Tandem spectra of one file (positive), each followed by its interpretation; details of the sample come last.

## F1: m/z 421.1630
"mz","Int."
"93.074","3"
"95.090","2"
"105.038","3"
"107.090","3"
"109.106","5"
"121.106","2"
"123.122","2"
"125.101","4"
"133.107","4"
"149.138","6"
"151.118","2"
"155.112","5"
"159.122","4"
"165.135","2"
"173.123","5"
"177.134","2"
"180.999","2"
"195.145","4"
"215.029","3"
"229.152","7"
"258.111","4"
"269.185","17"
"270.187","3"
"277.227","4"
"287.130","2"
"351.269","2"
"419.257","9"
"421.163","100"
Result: Ion formula probably C23H26NaO6+. This ion alone may not settle the call. Eluted at 4.5 min.

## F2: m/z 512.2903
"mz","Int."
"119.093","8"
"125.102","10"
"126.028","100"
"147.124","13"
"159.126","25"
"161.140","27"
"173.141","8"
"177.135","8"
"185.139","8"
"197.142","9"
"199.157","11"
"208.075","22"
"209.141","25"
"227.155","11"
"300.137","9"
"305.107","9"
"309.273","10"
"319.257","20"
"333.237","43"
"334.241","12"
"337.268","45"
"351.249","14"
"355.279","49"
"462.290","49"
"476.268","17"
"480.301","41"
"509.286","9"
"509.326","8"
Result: Neutral losses: 2 H2O to 476.268. Low-mass fragments fit 161.140 C6H17N4O+, 147.124 C5H15N4O+. Formula: undetermined. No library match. Eluted at 4.3 min.

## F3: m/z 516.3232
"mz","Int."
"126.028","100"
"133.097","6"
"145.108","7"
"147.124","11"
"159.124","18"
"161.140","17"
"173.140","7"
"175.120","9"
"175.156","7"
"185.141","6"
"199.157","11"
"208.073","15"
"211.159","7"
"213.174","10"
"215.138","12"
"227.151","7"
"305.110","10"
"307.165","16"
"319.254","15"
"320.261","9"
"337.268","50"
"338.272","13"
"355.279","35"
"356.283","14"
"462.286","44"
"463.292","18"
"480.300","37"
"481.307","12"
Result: Neutral losses: 2 H2O to 480.300. Low-mass fragments fit 161.140 C6H17N4O+, 147.124 C5H15N4O+. Formula: undetermined. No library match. Eluted at 4.3 min.

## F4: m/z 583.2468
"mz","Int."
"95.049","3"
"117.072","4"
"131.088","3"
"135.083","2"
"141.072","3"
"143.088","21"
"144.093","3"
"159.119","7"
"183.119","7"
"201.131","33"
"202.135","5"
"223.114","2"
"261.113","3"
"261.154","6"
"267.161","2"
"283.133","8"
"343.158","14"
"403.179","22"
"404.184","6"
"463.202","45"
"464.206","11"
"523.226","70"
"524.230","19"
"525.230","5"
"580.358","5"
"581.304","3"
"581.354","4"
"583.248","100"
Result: Neutral losses: C2H4O2 to 523.226, C6H12O6 to 403.179. Candidate ion formulas, none certain: C26H39N4O9S+ 0.16. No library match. Eluted at 5.1 min.

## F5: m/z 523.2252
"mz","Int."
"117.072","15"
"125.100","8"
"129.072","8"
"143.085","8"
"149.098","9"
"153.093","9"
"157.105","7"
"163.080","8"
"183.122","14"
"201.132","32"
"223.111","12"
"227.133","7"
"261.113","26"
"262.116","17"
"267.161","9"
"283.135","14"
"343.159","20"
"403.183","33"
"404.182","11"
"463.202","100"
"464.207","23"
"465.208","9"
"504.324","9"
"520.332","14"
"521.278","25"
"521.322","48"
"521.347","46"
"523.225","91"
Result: Neutral losses: C2H4O2 to 463.202, C6H12O6 to 343.159. Formula: undetermined. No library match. Eluted at 5.1 min.

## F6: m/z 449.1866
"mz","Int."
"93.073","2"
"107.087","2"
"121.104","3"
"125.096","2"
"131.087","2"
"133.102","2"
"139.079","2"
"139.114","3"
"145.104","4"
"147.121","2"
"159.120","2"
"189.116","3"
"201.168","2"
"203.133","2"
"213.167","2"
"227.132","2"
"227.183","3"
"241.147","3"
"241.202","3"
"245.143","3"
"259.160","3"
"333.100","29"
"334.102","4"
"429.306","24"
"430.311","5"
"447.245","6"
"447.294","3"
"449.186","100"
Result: Low-mass fragments fit 139.114 C9H15O+, 107.087 C8H11+. Formula: undetermined. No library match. Eluted at 5.1 min.

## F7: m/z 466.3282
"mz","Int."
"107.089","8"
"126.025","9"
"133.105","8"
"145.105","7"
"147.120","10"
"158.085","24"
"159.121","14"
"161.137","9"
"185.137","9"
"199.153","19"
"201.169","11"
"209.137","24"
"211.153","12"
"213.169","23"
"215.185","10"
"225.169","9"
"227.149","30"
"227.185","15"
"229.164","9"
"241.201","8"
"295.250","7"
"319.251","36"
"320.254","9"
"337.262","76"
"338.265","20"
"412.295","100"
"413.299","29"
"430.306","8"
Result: Ion formula probably C23H49NO6P+. The call may need more than this one scan. Eluted at 4.8 min.

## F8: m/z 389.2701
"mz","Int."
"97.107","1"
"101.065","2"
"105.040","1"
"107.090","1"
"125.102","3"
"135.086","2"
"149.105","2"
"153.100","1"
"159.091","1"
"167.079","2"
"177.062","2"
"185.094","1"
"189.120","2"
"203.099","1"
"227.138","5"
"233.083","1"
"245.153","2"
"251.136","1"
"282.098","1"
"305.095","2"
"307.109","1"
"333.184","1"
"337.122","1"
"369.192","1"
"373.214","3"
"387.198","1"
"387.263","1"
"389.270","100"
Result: Composition C24H37O4+; not identified further. A better scan would help confirm this. Eluted at 4.2 min.

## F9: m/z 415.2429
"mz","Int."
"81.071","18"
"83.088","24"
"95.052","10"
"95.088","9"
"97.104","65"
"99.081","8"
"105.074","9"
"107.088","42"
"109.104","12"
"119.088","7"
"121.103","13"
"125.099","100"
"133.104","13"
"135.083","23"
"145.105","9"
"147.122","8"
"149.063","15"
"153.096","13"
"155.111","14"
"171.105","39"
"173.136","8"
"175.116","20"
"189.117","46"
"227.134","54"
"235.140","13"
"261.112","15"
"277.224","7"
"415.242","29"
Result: Ion formula probably C23H36NaO5+. This ion alone may not settle the call. Much of the strong signal is not assigned to this ion. Eluted at 4.9 min.

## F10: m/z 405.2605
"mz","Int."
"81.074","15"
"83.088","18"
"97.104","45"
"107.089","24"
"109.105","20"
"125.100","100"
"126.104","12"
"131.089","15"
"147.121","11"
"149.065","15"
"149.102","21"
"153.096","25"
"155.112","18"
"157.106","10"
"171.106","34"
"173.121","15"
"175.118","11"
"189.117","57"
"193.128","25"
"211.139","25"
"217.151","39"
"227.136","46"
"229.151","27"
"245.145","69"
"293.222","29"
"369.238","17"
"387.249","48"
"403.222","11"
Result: Neutral losses: H2O to 387.249, 2 H2O to 369.238. Formula: undetermined. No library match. Eluted at 4.7 min.

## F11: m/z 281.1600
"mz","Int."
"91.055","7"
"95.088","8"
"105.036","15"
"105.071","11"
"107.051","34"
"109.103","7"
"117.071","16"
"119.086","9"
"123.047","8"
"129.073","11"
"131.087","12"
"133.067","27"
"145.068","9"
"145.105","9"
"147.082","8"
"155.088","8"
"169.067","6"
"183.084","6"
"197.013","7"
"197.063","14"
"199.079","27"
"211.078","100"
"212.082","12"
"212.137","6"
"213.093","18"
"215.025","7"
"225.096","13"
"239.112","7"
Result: Neutral losses: C4H8 to 225.096. Low-mass fragments fit 109.103 C8H13+, 95.088 C7H11+. Candidate ion formulas, none certain: C16H25O2S+ 0.21. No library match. Eluted at 5.1 min.

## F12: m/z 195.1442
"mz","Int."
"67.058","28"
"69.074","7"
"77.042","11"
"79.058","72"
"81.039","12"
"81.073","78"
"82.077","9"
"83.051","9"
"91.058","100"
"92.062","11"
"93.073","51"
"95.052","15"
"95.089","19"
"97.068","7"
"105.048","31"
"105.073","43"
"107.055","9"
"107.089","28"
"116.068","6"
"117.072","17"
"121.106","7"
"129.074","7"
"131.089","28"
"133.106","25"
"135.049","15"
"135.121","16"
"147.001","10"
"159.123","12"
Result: Neutral losses: 2 H2O to 159.123. Formula: undetermined. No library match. Eluted at 4.7 min.

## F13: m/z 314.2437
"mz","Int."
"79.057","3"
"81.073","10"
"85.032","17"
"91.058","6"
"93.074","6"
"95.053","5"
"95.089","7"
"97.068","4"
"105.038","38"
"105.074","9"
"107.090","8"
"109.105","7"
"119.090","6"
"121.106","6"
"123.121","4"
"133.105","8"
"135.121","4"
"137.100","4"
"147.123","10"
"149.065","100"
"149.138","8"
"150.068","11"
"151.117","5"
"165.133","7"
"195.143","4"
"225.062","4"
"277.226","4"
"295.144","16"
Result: Ion formula probably C18H33O4+. What was isolated is the M+1 isotope of that ion. Eluted at 4.7 min.

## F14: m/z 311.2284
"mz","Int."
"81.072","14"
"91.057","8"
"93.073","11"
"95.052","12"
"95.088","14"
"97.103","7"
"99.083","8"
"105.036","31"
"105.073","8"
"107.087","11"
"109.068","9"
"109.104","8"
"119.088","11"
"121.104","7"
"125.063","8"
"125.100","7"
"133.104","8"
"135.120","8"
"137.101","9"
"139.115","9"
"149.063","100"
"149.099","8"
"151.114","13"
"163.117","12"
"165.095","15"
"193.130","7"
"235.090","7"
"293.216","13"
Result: Neutral losses: H2O to 293.216. Low-mass fragments fit 107.087 C8H11+, 97.103 C7H13+. Formula: undetermined. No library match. Eluted at 5.0 min.

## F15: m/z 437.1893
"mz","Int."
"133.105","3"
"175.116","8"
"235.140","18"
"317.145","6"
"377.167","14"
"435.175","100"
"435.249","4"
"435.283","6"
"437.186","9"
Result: Neutral losses: C2H4O2 to 377.167. Candidate ion formulas, none certain: C25H29N2O3S+ 0.14. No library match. Eluted at 4.8 min.

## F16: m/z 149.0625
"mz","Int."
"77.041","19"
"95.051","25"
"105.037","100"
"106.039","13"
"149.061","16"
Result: Low-mass fragments fit 95.051 C6H7O+. Candidate ion formulas, none certain: C6H13O2S+ 0.45. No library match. Eluted at 5.1 min.

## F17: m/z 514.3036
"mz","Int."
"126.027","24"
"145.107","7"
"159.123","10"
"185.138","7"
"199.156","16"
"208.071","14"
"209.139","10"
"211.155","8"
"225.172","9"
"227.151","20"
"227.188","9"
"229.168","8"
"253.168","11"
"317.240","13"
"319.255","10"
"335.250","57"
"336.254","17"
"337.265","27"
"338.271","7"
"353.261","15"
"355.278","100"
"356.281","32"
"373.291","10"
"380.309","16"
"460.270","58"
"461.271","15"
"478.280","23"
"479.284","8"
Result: Neutral losses: 2 H2O to 478.280, 3 H2O to 460.270. Formula: undetermined. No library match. Eluted at 4.4 min.

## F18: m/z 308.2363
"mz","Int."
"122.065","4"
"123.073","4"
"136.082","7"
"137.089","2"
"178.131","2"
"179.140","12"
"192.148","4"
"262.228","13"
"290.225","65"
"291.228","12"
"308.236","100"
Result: Neutral losses: H2O to 290.225. Candidate ion formulas, none certain: C17H30N3O2+ 0.14. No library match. Eluted at 4.3 min.

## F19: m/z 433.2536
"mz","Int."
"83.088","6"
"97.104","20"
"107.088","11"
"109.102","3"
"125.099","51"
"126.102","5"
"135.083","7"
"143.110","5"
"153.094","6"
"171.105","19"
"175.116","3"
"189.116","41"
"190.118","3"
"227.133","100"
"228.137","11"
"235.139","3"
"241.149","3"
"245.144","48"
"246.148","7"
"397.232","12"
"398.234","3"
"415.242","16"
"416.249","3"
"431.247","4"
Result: Neutral losses: H2O to 415.242, 2 H2O to 397.232. Formula: undetermined. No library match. Eluted at 4.9 min.

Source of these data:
Species: Homo sapiens
Instrument: maXis
Preparation in this study: Samples extracted with ethanol; C18 reversed-phase UPLC on a Bruker maXis Impact QTOF, positive polarity LC-MS/MS.
Material: feces
Clinical group: healthy late preterm infant
Method: C18 RP-UPLC maXis Impact positive mode
Keywords: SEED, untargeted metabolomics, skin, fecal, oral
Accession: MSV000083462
